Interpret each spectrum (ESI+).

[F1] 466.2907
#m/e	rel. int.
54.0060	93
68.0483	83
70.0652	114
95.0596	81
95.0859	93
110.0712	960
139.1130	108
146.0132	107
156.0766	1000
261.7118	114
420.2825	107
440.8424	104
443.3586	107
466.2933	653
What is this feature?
Ion C24H40N3O6+, likely [M+H]+ of C24H39N3O6; structure open. Class: Carboxylic acids and derivatives. This scan alone may not settle the call. Confidence 0.74. Elutes at 200 s.
Assigned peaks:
- 70.0652 C4H8N+
- 95.0596 C5H7N2+
- 95.0859 C7H11+
- 110.0712 C5H8N3+
- 156.0766 C6H10N3O2+
- 466.2933 C24H40N3O6+ precursor

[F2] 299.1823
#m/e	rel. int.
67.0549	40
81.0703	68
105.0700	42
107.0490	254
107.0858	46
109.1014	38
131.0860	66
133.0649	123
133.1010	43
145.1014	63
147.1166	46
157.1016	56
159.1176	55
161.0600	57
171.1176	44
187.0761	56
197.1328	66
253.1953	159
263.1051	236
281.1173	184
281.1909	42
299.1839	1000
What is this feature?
Low-mass fragments fit 157.1016 C12H13+, 147.1166 C11H15+, 145.1014 C11H13+, 133.1010 C10H13+, 131.0860 C10H11+, 109.1014 C8H13+, 107.0858 C8H11+, 105.0700 C8H9+, 81.0703 C6H9+, 67.0549 C5H7+. Elutes at 198 s.

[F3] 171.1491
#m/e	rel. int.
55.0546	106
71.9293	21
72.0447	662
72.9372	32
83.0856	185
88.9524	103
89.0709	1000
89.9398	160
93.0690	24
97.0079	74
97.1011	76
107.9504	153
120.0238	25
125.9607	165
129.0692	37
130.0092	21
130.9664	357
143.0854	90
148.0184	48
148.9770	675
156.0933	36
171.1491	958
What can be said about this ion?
[M+H]+ of C9H18N2O; best candidate, uncertain: 3-Cyclohexyl-1,1-dimethylurea, CN(C)C(=O)NC1CCCCC1. Confidence 0.60. Elutes at 199 s.
Possible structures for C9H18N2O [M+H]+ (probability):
- 0.60 3-Cyclohexyl-1,1-dimethylurea, CN(C)C(=O)NC1CCCCC1
- 0.40 other
Assigned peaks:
- 55.0546 C4H7+ loss of C5H12N2O
- 72.0447 C3H6NO+ loss of C6H13N
- 83.0856 C6H11+ loss of C3H8N2O
- 89.0709 C3H9N2O+ loss of C6H10
- 97.1011 C7H13+ loss of C2H6N2O
- 171.1491 C9H19N2O+ precursor

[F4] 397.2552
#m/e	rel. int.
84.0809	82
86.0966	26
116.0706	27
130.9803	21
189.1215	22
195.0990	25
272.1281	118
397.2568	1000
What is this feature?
Low-mass fragments fit 116.0706 C5H10NO2+, 86.0966 C5H12N+, 84.0809 C5H10N+. Elutes at 201 s.

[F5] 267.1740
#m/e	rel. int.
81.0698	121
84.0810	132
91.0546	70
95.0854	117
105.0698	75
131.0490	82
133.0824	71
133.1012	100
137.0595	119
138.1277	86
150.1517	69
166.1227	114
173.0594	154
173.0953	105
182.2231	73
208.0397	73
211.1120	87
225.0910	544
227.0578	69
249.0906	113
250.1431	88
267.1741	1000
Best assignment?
Losses from the precursor: C4H8 to 211.1120. Low-mass fragments fit 133.1012 C10H13+, 105.0698 C8H9+, 95.0854 C7H11+, 91.0546 C7H7+, 81.0698 C6H9+. Elutes at 199 s.

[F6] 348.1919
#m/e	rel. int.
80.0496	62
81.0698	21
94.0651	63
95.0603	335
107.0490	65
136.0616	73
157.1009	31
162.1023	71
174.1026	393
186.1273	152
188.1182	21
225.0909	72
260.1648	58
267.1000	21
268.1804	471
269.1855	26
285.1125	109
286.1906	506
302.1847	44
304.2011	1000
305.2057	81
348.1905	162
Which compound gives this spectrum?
Losses from the precursor: CO2 to 304.2011. Formula candidates: C18H26N3O4+, score 0.78. Top candidate: [M+H]+ of C18H25N3O4. Assuming C18H26N3O4+: assigned ions: 304.2011 C17H26N3O2+, 286.1906 C17H24N3O+, 268.1804 C17H22N3+, 260.1648 C16H22NO2+, 225.0909 C15H13O2+, 186.1273 C13H16N+, 174.1026 C10H12N3+, 162.1023 C9H12N3+, 107.0490 C7H7O+, 95.0603 C5H7N2+, 94.0651 C6H8N+, 80.0496 C5H6N+. Elutes at 198 s.

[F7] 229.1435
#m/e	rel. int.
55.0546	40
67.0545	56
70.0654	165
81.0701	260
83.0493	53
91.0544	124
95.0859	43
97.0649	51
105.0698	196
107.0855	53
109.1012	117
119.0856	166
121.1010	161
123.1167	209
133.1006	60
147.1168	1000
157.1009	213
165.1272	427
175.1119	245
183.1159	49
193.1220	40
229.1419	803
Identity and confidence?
Losses from the precursor: 3 H2O to 175.1119, CH2O2 + H2O to 165.1272. Low-mass fragments fit 165.1272 C11H17O+, 123.1167 C9H15+, 121.1010 C9H13+, 109.1012 C8H13+, 107.0855 C8H11+, 97.0649 C6H9O+, 83.0493 C5H7O+, 81.0701 C6H9+, 70.0654 C4H8N+, 67.0545 C5H7+. Elutes at 201 s.

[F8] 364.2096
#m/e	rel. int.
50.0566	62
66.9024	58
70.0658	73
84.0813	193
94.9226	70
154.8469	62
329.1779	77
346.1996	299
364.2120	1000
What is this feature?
Losses from the precursor: H2O to 346.1996. Low-mass fragments fit 84.0813 C5H10N+, 70.0658 C4H8N+. Elutes at 201 s.

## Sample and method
Sample origin: Mus musculus
Acquired on: Q Exactive
Latitude and longitude as deposited: 42.06 N, 87.67 W
Treatment: MV
Method: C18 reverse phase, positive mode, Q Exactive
Sleep: ad libitum
Material: stool
Extract: methanol-water (1:1)
Time: surgery
Strain: C57BL/6N
Dataset: ONR Primary - Stool
Accession: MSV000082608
